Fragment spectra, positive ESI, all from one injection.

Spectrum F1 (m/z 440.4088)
peakList = [(440.4089, 100, "precursor"), (283.2628, 47, "C18H35O2+"), (102.0916, 28, "C5H12NO+"), (62.0607, 26, "C2H8NO+"), (340.3201, 21), (57.0705, 14, "C4H9+"), (85.0653, 11, "C5H9O+"), (91.8614, 10), (91.8641, 9), (85.1016, 7, "C6H13+"), (54.9561, 7), (71.0862, 6, "C5H11+"), (81.0704, 6, "C6H9+"), (283.1750, 6)]
Interpretation: Tentative composition C27H54NO3+. tR 97 s. CE 35.

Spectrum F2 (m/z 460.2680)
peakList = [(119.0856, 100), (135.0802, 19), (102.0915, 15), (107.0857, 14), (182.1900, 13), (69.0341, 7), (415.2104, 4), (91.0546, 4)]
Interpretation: Candidate ion formulas, none certain: C26H38NO6+ 0.71. Under C26H38NO6+: assigned ions: 182.1900 C12H24N+, 135.0802 C9H11O+, 119.0856 C9H11+, 107.0857 C8H11+, 102.0915 C5H12NO+, 91.0546 C7H7+, 69.0341 C4H5O+. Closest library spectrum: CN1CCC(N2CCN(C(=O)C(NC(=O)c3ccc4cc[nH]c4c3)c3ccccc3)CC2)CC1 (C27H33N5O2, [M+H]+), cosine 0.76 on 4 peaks; too weak to name it. tR 148 s. CE 35.

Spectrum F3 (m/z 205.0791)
peakList = [(164.0400, 100, "C8H8N2S+•"), (205.0791, 66, "precursor"), (163.0322, 5, "C8H7N2S+ loss of C3H6")]
Interpretation: C11H13N2S+; most likely C11H12N2S as [M+H]+. No structure assigned. tR 77 s. CE 35.
Ranked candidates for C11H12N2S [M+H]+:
  1-methyl-2-prop-2-enylsulfanylbenzimidazole, C=CCSc1nc2ccccc2n1C 19%
  none of these 81%

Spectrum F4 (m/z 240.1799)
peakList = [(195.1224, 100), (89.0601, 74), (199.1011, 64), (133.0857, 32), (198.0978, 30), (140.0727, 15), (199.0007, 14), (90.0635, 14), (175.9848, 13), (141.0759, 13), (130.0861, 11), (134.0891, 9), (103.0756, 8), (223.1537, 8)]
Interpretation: Ion formula C10H26NO5+; adduct and structure open. A better scan would help confirm this. tR 84 s. CE 35.

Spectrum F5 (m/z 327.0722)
peakList = [(164.0400, 100, "C8H8N2S+•"), (163.0322, 28, "C8H7N2S+"), (165.0479, 14, "C8H9N2S+"), (327.0726, 12, "precursor"), (235.1100, 8), (59.0499, 8), (293.0847, 4)]
Interpretation: Tentative composition C16H15N4S2+. tR 59 s. CE 35.

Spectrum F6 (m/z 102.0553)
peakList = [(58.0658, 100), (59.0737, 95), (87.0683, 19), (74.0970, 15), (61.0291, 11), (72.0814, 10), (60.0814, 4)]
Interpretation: Neutral losses: CO2 to 58.0658. The spectrum may be mixed. tR 101 s. CE 35.

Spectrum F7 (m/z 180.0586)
peakList = [(163.0321, 100, "C8H7N2S+ loss of NH3"), (180.0587, 15, "precursor")]
Interpretation: C8H10N3S+; most likely C8H9N3S as [M+H]+. No structure assigned. tR 64 s. CE 35.

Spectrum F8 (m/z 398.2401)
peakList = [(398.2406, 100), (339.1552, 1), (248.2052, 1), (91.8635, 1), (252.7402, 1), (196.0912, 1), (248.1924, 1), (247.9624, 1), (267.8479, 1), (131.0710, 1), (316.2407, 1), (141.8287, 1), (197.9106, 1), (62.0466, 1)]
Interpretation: Tentative composition C21H33N3NaO3+. Another ion of the same compound would help confirm this. tR 59 s. CE 35.

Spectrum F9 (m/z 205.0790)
peakList = [(164.0399, 100, "C8H8N2S+•"), (205.0790, 60, "precursor"), (163.0321, 5, "C8H7N2S+ loss of C3H6")]
Interpretation: C11H13N2S+; most likely C11H12N2S as [M+H]+. No structure assigned. tR 120 s. CE 35.
Ranked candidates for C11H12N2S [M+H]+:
  1-methyl-2-prop-2-enylsulfanylbenzimidazole, C=CCSc1nc2ccccc2n1C 19%
  none of these 81%

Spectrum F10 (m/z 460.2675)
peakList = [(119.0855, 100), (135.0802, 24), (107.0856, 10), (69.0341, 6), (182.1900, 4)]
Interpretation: Small ions: 119.0855 C9H11+, 107.0856 C8H11+, 69.0341 C4H5O+. tR 52 s. CE 35.

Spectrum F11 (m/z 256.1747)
peakList = [(239.1483, 100), (89.0601, 65, "C4H9O2+"), (133.0857, 53, "C6H13O3+"), (60.0815, 16), (177.1117, 8, "C8H17O4+ loss of C2H9NO2"), (130.0861, 8), (151.0962, 5, "C6H15O4+"), (195.1225, 4, "C8H19O5+ loss of C2H7NO")]
Interpretation: Ion formula C10H26NO6+; adduct and structure open. Likely class: Organooxygen compounds. The spectrum may be mixed. tR 102 s. CE 35.

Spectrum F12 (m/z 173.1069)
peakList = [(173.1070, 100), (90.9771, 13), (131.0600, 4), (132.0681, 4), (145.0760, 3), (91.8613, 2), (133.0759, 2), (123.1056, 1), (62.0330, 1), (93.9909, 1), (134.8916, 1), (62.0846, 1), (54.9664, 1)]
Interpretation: Tentative composition C11H13N2+. The call may need more than this one scan. tR 59 s. CE 35.

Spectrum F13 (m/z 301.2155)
peakList = [(91.8626, 100), (213.1634, 67, "C16H21+ loss of C4H8O2"), (119.0856, 52, "C9H11+"), (93.0702, 51, "C7H9+"), (109.1015, 45, "C8H13+"), (283.1053, 40), (173.1319, 38, "C13H17+"), (157.1008, 34, "C12H13+"), (60.0815, 33), (145.1011, 31, "C11H13+"), (95.0860, 30, "C7H11+"), (81.0704, 30, "C6H9+"), (199.1477, 30, "C15H19+"), (159.1167, 28, "C12H15+")]
Interpretation: Tentative composition C20H29O2+. tR 62 s. CE 35.
Ranked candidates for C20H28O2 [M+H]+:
  4-oxoretinol, CC(C=CC1=C(C)C(=O)CCC1(C)C)=CC=CC(C)=CCO 6%
  11-cis-3-hydroxyretinal, CC(C=CC=C(C)C=CC1=C(C)CC(O)CC1(C)C)=CC=O 6%
  4-hydroxyretinal, CC(C=CC=C(C)C=CC1=C(C)C(O)CCC1(C)C)=CC=O 5%
  none of these 83%

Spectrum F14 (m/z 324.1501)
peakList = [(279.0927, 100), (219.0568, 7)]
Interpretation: Tentative composition C20H23NOP+. tR 64 s. CE 35.

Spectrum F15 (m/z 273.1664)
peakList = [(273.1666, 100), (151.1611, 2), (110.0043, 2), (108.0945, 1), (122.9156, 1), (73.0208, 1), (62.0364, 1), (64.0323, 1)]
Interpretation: Ion formula C12H26NaO5+; adduct and structure open. Another ion of the same compound would help confirm this. tR 106 s. CE 35.

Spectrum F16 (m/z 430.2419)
peakList = [(216.1227, 100, "C10H18NO4+"), (430.2429, 79, "precursor"), (165.0908, 48, "C10H13O2+"), (159.0650, 47, "C7H11O4+ (*CCOC(=O)CCC(=O)OC)"), (115.0391, 35, "C5H7O3+ (*C(=O)CCC(=O)OC)"), (123.1169, 32, "C9H15+"), (99.0444, 30, "C5H7O2+"), (81.0704, 27, "C6H9+"), (84.0812, 21, "C5H10N+ tetrahydropyridinium (piperidine type)"), (102.0916, 20, "C5H12NO+"), (163.1115, 9, "C11H15O+"), (57.0706, 9, "C4H9+"), (95.0860, 9, "C7H11+"), (166.0942, 8)]
Interpretation: Likely COC(=O)CCC(=O)OCCN1C(C)(C)CC(OC(=O)CCC(=O)OC)CC1(C)C (C21H35NO8, [M+H]+). A better scan would help confirm this. tR 74 s. CE 35.
Ranked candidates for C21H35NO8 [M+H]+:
  COC(=O)CCC(=O)OCCN1C(C)(C)CC(OC(=O)CCC(=O)OC)CC1(C)C 73%
  none of these 27%

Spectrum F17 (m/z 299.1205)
peakList = [(281.1100, 100), (165.0478, 71, "C8H9N2S+"), (117.0699, 58, "C9H9+"), (163.0321, 24, "C8H7N2S+"), (164.0398, 23, "C8H8N2S+•"), (268.2629, 20), (60.0815, 20, "C3H10N+"), (115.0543, 14, "C9H7+"), (299.1202, 12, "precursor"), (239.2364, 12), (95.0859, 11, "C7H11+"), (57.0706, 10, "C4H9+"), (81.0705, 7, "C6H9+"), (71.0860, 7, "C5H11+")]
Interpretation: C17H19N2OS+; most likely C17H18N2OS as [M+H]+. No structure assigned. Likely class: Benzimidazoles. tR 55 s. CE 35.
Ranked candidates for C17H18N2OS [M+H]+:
  Cc1ccc2nc(SCC(C)(O)c3ccccc3)[nH]c2c1 23%
  none of these 77%

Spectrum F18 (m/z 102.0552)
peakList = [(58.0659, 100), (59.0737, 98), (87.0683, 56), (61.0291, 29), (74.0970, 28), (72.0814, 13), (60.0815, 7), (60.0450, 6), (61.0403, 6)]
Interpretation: Neutral losses: CO2 to 58.0659. The spectrum may be mixed. tR 151 s. CE 35.

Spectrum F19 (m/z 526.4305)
peakList = [(133.0858, 100), (89.0602, 98), (509.4042, 63, "C27H57O8+ loss of NH3"), (189.1482, 57, "C10H21O3+"), (71.0862, 53, "C5H11+"), (327.2006, 49), (177.1119, 42), (57.0706, 39, "C4H9+"), (85.1017, 34, "C6H13+"), (347.2057, 16), (101.0965, 15, "C6H13O+"), (526.4293, 14, "precursor"), (113.1075, 13), (99.1172, 12, "C7H15+")]
Interpretation: C27H60NO8+; most likely C27H56O8 as [M+NH4]+. No structure assigned. tR 67 s. CE 35.
Ranked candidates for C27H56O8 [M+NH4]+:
  CCCCCCCCCCCCCOCCOCCOCCOCCOCCOCCOCCO 35%
  CC(C)CCCCCCCCCCOCCOCCOCCOCCOCCOCCOCCO 4%
  none of these 61%

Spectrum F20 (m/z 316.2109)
peakList = [(216.1226, 100, "C10H18NO4+"), (316.2111, 79, "precursor"), (159.0649, 34, "C7H11O4+"), (176.0914, 29, "C7H14NO4+"), (85.0652, 14, "C5H9O+"), (115.0390, 12, "C5H7O3+"), (99.0443, 11, "C5H7O2+"), (102.0916, 10, "C5H12NO+"), (84.0812, 10, "C5H10N+"), (123.1168, 7, "C9H15+"), (81.0703, 5, "C6H9+"), (57.0706, 4, "C4H9+"), (144.0653, 4, "C6H10NO3+")]
Interpretation: [M+H]+ of C16H29NO5; best candidate, uncertain: COC(=O)CCC(=O)OCCN1C(C)(C)CC(O)CC1(C)C. tR 119 s. CE 35.
Ranked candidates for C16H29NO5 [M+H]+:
  COC(=O)CCC(=O)OCCN1C(C)(C)CC(O)CC1(C)C 66%
  C=C(CC(=O)OC)OOCCN1C(C)(C)CC(O)CC1(C)C 6%
  COC(=O)CCC(=O)OCCN1C(C)(C)CCC(O)C1(C)C 3%
  none of these 25%

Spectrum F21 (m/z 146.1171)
peakList = [(87.0445, 100, "C4H7O2+ loss of C3H9N"), (146.1173, 13, "precursor"), (60.0815, 6, "C3H10N+ loss of C4H6O2")]
Interpretation: Tentatively Acetylcholine, CC(=O)OCC[N+](C)(C)C or a related isomer (C7H16NO2, [M]+). Likely class: Organonitrogen compounds. tR 70 s. CE 35.
Ranked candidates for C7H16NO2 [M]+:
  Acetylcholine, CC(=O)OCC[N+](C)(C)C 36%
  Deoxycarnitine, C[N+](C)(C)CCCC(=O)O 5%
  none of these 59%

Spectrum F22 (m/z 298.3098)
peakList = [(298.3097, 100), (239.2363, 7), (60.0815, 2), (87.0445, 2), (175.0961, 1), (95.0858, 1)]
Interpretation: Ion formula C19H40NO+; adduct and structure open. tR 114 s. CE 35.

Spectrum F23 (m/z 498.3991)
peakList = [(71.0862, 100, "C5H11+"), (57.0706, 100, "C4H9+"), (89.0601, 96, "C4H9O2+"), (85.1016, 96, "C6H13+"), (133.0859, 41, "C6H13O3+"), (83.0859, 39, "C6H11+"), (177.1118, 19, "C8H17O4+"), (219.0945, 19), (69.0704, 13, "C5H9+"), (283.1751, 12, "C12H27O7+"), (81.0702, 12, "C6H9+"), (197.2053, 11), (205.0791, 10), (53.0029, 10, "C3HO+")]
Interpretation: Tentatively CCCCCCCCCCCOCCOCCOCCOCCOCCOCCOCCO or a related isomer (C25H52O8, [M+NH4]+). Likely class: Organooxygen compounds. tR 67 s. CE 35.
Ranked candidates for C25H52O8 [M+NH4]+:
  CCCCCCCCCCOCC(C)OCCOCCOCCOCCOCCOCCO 30%
  CCCCCCCCCCCOCCOCCOCCOCCOCCOCCOCCO 12%
  none of these 58%

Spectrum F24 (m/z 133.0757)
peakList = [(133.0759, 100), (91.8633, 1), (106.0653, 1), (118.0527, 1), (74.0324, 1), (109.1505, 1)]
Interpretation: C8H9N2+; most likely C8H8N2 as [M+H]+. No structure assigned. tR 110 s. CE 35.

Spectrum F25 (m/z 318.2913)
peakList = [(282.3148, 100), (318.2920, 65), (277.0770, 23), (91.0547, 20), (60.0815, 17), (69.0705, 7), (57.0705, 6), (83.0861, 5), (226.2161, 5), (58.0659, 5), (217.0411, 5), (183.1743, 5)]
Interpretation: Neutral losses: HCl to 282.3148. Small ions: 91.0547 C7H7+, 83.0861 C6H11+. Commonly read as 91.0547 (benzyl or tropylium), though other structures fit. tR 106 s. CE 35.

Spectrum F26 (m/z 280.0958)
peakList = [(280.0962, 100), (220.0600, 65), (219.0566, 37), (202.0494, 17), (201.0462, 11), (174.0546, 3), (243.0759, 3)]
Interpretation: Probably not a sample metabolite as such: calcium adduct ion, CaC11H18N3O3+. tR 118 s. CE 35.

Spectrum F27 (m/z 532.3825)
peakList = [(89.0601, 100), (57.0706, 74, "C4H9+"), (121.0649, 40, "C8H9O+"), (133.0856, 32), (515.3578, 15, "C28H51O8+ loss of NH3"), (233.1896, 14, "C16H25O+"), (277.2157, 13), (147.0801, 12, "C10H11O+"), (323.8165, 8), (91.0545, 8, "C7H7+"), (62.0229, 8), (130.0860, 7), (150.0675, 7), (55.0323, 7)]
Interpretation: Tentatively CC(C)(C)CC(C)(C)c1ccc(OCCOCCOCCOCCOCCOCCOCCO)cc1 or a related isomer (C28H50O8, [M+NH4]+). Likely class: Benzene and substituted derivatives. tR 127 s. CE 35.
Ranked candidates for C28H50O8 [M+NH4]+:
  CC(C)(C)CC(C)(C)c1ccc(OCCOCCOCCOCCOCCOCCOCCO)cc1 43%
  none of these 57%

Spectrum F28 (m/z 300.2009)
peakList = [(89.0602, 100, "C4H9O2+"), (283.1746, 73), (60.0815, 66, "C3H10N+"), (133.0858, 39, "C6H13O3+"), (58.0659, 19, "C3H8N+"), (69.0705, 19, "C5H9+"), (83.0860, 18, "C6H11+"), (177.1118, 13), (97.1015, 12, "C7H13+"), (104.0709, 12, "C4H10NO2+"), (268.2629, 11), (57.0706, 10, "C4H9+"), (55.0550, 8, "C4H7+"), (130.0862, 8, "C6H12NO2+")]
Interpretation: Tentative composition C12H30NO7+. The spectrum may be mixed. tR 150 s. CE 35.
Ranked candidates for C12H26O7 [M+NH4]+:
  Hexaethylene glycol, OCCOCCOCCOCCOCCOCCO 26%
  none of these 74%

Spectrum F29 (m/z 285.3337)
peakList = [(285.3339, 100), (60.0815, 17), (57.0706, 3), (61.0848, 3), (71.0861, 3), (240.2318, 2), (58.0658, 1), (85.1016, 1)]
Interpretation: C19H42N+; most likely C19H42N as [M]+. No structure assigned. Likely class: Organonitrogen compounds. What was isolated is the M+1 isotope of that ion. tR 98 s. CE 35.

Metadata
Acquired on: Thermo Q Exactive Orbitrap
Run type: pooled QC
Sample metadata: material: Eye tissue; chromatography: HILIC; Thermo Accucore Amide HILIC (150 x 2.1mm, 2.6um)
Study: Metabolomic analysis of Axon Regeneration in Xenopus laevis Retina
Accession: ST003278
